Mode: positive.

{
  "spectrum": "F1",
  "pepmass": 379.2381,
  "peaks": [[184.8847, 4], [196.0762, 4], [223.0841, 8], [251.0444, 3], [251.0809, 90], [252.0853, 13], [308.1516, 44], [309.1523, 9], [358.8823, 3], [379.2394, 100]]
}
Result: Ion C24H31N2O2+, likely [M+H]+ of C24H30N2O2; structure open. This scan alone may not settle the call. RT = 11.6 min.
Ranked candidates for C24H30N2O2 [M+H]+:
  1,4-bis(pentylamino)anthracene-9,10-dione, CCCCCNc1ccc(NCCCCC)c2c1C(=O)c1ccccc1C2=O 0.05
  CCCCCNc1ccc(NCCC(C)C)c2c1C(=O)c1ccccc1C2=O (in silico) 0.03
  CCCCNc1ccc(N(C)CCC(C)C)c2c1C(=O)c1ccccc1C2=O (in silico) 0.03
  other 0.89
Fragment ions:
  196.0762 C13H10NO+ (C11H21NO lost)
  251.0809 C15H11N2O2+ (C9H20 lost)
  379.2394 precursor

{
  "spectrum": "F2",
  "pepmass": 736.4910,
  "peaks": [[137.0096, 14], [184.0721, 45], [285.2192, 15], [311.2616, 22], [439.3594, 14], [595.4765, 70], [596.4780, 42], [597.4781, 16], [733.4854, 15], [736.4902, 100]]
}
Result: Best ion formula, uncertain: C41H71NO8P+. RT = 12.1 min

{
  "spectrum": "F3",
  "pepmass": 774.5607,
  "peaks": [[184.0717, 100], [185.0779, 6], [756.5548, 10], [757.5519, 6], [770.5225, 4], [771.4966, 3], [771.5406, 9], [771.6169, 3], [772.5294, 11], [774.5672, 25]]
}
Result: A weak lead: PC 34:2;O, C42H80NO9P, [M+H]+. RT = 11.6 min.
Fragment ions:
  184.0717 C5H15NO4P+
  756.5548 C42H79NO8P+ (H2O lost)
  774.5672 precursor

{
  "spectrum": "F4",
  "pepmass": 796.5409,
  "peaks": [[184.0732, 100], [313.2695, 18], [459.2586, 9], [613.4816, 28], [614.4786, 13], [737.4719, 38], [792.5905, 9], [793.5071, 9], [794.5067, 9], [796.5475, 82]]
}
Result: Best ion formula, uncertain: C42H80NNaO9P+. RT = 11.7 min.
Fragment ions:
  737.4719 C39H71NaO9P+ (C3H9N lost)
  796.5475 precursor

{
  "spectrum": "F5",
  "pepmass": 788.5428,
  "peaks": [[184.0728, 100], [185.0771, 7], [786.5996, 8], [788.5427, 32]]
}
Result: Probably PS 36:2, C42H78NO10P, as [M+H]+. RT = 11.3 min.
Fragment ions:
  184.0728 C5H15NO4P+
  788.5427 precursor

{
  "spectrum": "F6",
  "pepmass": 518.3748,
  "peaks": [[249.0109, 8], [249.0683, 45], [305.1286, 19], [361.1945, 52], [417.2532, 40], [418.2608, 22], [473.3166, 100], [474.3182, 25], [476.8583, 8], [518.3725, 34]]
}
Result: Tentative formulas, best first: C31H53NO3P+, score 0.08. Neutral losses: C2H7N to 473.3166. RT = 12.1 min

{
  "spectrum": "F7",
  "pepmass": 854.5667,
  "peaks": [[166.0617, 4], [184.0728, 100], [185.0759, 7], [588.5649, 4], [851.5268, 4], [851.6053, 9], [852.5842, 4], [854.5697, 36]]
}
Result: Best ion formula, uncertain: C50H81NO8P+. Likely class: Glycerophospholipids. RT = 12.7 min.
Fragment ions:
  184.0728 C5H15NO4P+
  854.5697 precursor

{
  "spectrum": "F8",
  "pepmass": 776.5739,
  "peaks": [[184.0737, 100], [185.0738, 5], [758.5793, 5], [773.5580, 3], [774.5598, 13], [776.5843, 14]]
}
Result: Best ion formula, uncertain: C42H83NO9P+. This scan alone may not settle the call. RT = 12.3 min.
Fragment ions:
  184.0737 C5H15NO4P+
  776.5843 precursor

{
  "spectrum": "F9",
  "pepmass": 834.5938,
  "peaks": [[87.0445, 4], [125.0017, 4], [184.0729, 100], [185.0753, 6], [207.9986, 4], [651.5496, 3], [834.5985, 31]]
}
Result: Ion C48H85NO8P+, likely [M+H]+ of C48H84NO8P; structure open. RT = 11.7 min.
Fragment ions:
  184.0729 C5H15NO4P+
  834.5985 precursor

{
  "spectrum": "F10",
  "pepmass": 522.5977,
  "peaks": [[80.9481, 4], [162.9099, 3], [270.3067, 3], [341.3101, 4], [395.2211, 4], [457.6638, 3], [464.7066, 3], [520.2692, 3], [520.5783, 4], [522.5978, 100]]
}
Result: Best ion formula, uncertain: C36H76N+. RT = 11.8 min

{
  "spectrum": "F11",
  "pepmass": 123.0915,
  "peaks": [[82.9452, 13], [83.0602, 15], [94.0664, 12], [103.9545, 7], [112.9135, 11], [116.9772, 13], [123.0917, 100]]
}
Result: Ion C7H11N2+, likely [M+H]+ of C7H10N2; structure open. RT = 11.4 min

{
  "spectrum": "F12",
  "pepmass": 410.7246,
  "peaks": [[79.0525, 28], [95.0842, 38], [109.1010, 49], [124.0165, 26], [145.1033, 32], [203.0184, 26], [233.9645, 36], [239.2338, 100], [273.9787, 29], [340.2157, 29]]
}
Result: No confident match or formula. RT = 13.1 min

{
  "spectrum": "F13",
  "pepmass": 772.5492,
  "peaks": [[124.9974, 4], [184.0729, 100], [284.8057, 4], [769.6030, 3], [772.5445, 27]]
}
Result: Probably PC 34:3;O, C42H78NO9P, as [M+H]+. RT = 12.2 min.
Fragment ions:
  184.0729 C5H15NO4P+
  772.5445 precursor

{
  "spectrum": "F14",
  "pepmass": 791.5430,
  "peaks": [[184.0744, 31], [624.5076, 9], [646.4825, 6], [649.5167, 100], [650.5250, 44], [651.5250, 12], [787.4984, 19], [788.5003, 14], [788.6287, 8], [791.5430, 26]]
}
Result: Best ion formula, uncertain: C45H77NO8P+. The selected precursor is its M+1 isotope peak. RT = 13.2 min

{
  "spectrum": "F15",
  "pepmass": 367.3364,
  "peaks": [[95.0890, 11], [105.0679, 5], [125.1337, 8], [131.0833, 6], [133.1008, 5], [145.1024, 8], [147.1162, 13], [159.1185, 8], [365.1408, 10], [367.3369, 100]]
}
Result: Best ion formula, uncertain: C27H43+. RT = 11.3 min

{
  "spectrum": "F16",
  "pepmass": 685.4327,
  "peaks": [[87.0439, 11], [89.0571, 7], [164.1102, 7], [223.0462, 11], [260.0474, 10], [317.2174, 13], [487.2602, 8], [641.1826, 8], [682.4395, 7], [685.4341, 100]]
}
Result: Best ion formula, uncertain: C42H63NaO4P+. Another ion of the same compound would help confirm this. RT = 12.3 min

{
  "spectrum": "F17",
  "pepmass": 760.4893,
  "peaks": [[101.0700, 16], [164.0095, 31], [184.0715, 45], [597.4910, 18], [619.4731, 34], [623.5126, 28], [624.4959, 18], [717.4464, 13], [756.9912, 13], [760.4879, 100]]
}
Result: Best ion formula, uncertain: C41H72NNaO8P+. RT = 12.8 min.
Fragment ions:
  623.5126 C38H72O4P+ (C3NNaO4 lost)
  717.4464 C39H67NaO8P+ (C2H5N lost)
  760.4879 precursor

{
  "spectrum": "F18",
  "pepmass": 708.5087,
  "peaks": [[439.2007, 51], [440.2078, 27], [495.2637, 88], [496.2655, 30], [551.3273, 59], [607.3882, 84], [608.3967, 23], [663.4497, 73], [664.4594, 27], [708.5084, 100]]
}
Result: Neutral losses: C2H7N to 663.4497. RT = 12.5 min

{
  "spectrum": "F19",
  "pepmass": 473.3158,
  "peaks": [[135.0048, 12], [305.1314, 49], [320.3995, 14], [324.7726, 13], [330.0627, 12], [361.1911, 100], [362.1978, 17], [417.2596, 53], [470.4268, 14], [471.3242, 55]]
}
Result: Composition C29H46O3P+; not identified further. This scan alone may not settle the call. Much of the strong signal is not assigned to this ion. RT = 12.1 min

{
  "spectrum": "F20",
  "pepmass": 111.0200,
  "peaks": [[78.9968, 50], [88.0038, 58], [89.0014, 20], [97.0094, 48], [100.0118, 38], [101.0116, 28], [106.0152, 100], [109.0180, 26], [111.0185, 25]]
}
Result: Best ion formula, uncertain: C2H8O3P+. This scan alone may not settle the call. Much of the strong signal is not assigned to this ion. RT = 12.7 min

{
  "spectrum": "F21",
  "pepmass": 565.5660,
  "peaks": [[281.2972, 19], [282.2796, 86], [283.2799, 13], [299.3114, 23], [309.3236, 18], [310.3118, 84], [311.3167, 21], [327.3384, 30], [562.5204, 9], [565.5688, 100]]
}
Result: [M+H]+ of C36H72N2O2; a weak lead is N-[2-(hexadecanoylamino)ethyl]octadecanamide, CCCCCCCCCCCCCCCCCC(=O)NCCNC(=O)CCCCCCCCCCCCCCC or something close to it. RT = 12.6 min.
Ranked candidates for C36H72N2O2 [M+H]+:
  N-[2-(hexadecanoylamino)ethyl]octadecanamide, CCCCCCCCCCCCCCCCCC(=O)NCCNC(=O)CCCCCCCCCCCCCCC 0.54
  other 0.46
Fragment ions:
  282.2796 C18H36NO+
  309.3236 C20H41N2+
  310.3118 C20H40NO+
  327.3384 C20H43N2O+
  565.5688 precursor

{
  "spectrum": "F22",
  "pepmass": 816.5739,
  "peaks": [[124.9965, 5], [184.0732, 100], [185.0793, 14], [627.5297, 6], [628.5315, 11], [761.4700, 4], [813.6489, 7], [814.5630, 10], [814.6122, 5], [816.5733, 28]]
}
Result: Probably PC 36:3;O2, C44H82NO10P, as [M+H]+. RT = 12.1 min.
Fragment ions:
  184.0732 C5H15NO4P+
  628.5315 C40H70NO4+ (C4H13O6P lost)
  816.5733 precursor

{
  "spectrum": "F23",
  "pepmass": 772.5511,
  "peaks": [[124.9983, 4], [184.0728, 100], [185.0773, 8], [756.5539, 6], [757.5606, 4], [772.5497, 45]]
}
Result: Probably PC 34:3;O, C42H78NO9P, as [M+H]+. RT = 11.9 min.
Fragment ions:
  184.0728 C5H15NO4P+
  772.5497 precursor

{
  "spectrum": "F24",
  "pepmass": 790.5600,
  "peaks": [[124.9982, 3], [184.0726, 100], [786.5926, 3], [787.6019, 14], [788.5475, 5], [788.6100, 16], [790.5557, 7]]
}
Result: Ion C42H81NO10P+, likely [M+H]+ of C42H80NO10P; structure open. RT = 11.8 min.
Fragment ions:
  184.0726 C5H15NO4P+
  790.5557 precursor

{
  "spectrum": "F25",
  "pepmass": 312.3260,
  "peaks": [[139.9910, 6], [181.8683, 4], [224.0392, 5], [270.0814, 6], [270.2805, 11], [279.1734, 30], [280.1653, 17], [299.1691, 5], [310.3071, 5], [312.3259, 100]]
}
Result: Best ion formula, uncertain: C20H42NO+. This scan alone may not settle the call. RT = 11.5 min

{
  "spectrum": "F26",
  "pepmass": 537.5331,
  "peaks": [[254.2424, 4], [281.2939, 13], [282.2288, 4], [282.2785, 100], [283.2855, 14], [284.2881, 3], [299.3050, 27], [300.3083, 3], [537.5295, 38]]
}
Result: [M+H]+ of C34H68N2O2; a weak lead is N-[2-(hexadecanoylamino)ethyl]hexadecanamide, CCCCCCCCCCCCCCCC(=O)NCCNC(=O)CCCCCCCCCCCCCCC or something close to it. Likely class: Fatty Acyls. RT = 12.5 min.
Ranked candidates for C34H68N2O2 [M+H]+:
  N-[2-(hexadecanoylamino)ethyl]hexadecanamide, CCCCCCCCCCCCCCCC(=O)NCCNC(=O)CCCCCCCCCCCCCCC 0.47
  other 0.53
Fragment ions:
  281.2939 C18H37N2+
  282.2785 C18H36NO+
  299.3050 C18H39N2O+
  537.5295 precursor

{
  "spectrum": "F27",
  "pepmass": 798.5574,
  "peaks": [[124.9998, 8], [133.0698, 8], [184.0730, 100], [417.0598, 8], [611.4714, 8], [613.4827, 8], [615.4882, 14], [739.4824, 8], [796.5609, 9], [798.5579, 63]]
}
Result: Probably PC 36:4;O, C44H80NO9P, as [M+H]+. This scan alone may not settle the call. RT = 12.3 min.
Fragment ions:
  124.9998 C2H6O4P+
  184.0730 C5H15NO4P+
  615.4882 C39H68O3P+ (C5H13NO6 lost)
  798.5579 precursor

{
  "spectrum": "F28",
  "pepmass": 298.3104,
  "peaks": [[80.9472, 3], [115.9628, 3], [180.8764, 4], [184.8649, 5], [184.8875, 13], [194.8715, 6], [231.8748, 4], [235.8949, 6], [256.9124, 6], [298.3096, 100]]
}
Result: Best ion formula, uncertain: C19H40NO+. RT = 12.2 min

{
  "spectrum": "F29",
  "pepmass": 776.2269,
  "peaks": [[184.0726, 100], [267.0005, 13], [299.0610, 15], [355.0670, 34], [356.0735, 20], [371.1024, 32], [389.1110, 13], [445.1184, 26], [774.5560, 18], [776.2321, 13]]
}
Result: Likely siloxane background ion. This scan alone may not settle the call. RT = 13.1 min

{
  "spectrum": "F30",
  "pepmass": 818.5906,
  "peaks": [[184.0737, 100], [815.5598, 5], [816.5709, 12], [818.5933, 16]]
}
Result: Probably PC 36:2;O2, C44H84NO10P, as [M+H]+. RT = 12.0 min.
Fragment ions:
  184.0737 C5H15NO4P+
  818.5933 precursor

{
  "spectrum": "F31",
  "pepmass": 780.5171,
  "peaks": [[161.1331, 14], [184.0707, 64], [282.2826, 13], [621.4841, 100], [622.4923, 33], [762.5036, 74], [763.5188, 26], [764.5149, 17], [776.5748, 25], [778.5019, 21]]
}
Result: Best ion formula, uncertain: C43H75NO9P+. RT = 11.5 min.
Fragment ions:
  161.1331 C12H17+
  762.5036 C43H73NO8P+ (H2O lost)

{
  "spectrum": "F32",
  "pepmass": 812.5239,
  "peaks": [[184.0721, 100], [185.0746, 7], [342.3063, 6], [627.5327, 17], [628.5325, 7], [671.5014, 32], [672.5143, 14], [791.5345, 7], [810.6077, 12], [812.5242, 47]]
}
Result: Best ion formula, uncertain: C47H75NO8P+. Likely class: Glycerophospholipids. RT = 12.4 min.
Fragment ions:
  184.0721 C5H15NO4P+
  627.5327 C41H71O4+ (C6H4NO4P lost)
  671.5014 C45H67O4+ (C2H8NO4P lost)
  812.5242 precursor

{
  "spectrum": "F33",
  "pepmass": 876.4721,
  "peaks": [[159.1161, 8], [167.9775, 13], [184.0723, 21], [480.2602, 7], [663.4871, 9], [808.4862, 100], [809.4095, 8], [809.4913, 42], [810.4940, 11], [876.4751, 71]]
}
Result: Not annotated. RT = 13.1 min

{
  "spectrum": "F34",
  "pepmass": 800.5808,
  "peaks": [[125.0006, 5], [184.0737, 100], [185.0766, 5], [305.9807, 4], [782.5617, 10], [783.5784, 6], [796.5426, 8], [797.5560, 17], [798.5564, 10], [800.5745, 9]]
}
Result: Probably PC 36:3;O, C44H82NO9P, as [M+H]+. RT = 11.9 min.
Fragment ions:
  125.0006 C2H6O4P+
  184.0737 C5H15NO4P+
  782.5617 C44H81NO8P+ (H2O lost)
  800.5745 precursor

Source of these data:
Mass spectrometer: maXis
Sample: run type: pooled QC
Data set: CalTech murine model autism study
Keywords: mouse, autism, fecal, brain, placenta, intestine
